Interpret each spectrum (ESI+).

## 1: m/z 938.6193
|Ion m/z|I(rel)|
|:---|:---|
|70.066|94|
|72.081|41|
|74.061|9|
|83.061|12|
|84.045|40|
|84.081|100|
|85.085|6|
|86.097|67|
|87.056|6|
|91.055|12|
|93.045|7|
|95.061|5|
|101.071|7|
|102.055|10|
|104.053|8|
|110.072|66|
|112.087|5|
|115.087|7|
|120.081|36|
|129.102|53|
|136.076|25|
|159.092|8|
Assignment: Low-mass fragments fit 159.092 C10H11N2+, 120.081 C8H10N+, 115.087 C5H11N2O+, 102.055 C4H8NO2+, 101.071 C4H9N2O+, 95.061 C5H7N2+, 93.045 C5H5N2+, 91.055 C7H7+, 87.056 C3H7N2O+, 86.097 C5H12N+, 84.081 C5H10N+, 84.045 C4H6NO+, 83.061 C4H7N2+, 74.061 C3H8NO+, 72.081 C4H10N+, 70.066 C4H8N+. Formula: undetermined. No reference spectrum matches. tR 367 s.

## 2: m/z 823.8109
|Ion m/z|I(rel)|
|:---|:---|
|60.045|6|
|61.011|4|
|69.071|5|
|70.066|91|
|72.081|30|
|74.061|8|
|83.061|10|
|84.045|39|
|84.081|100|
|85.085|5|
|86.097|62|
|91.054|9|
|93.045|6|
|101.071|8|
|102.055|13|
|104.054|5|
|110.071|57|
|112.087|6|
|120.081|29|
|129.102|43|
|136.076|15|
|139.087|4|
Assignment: Low-mass fragments fit 120.081 C8H10N+, 110.071 C5H8N3+, 102.055 C4H8NO2+, 101.071 C4H9N2O+, 93.045 C5H5N2+, 91.054 C7H7+, 86.097 C5H12N+, 84.081 C5H10N+, 84.045 C4H6NO+, 83.061 C4H7N2+, 74.061 C3H8NO+, 72.081 C4H10N+, 70.066 C4H8N+, 69.071 C5H9+, 60.045 C2H6NO+. Formula: undetermined. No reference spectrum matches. tR 369 s.

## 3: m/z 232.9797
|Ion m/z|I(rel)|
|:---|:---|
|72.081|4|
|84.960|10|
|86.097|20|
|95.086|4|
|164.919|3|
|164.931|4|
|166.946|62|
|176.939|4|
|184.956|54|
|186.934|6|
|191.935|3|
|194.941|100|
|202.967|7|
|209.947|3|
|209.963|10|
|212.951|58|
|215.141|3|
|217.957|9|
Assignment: Likely inorganic or metal-containing ion. tR 450 s.

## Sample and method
Organism: Golden Syrian hamster
MS platform: Q Exactive Plus
Sample metadata: material: spleen; health: infected with Leishmania donovani; treatment: no antibiotics; method: C8 column, positive mode, Q Exactive Plus
Data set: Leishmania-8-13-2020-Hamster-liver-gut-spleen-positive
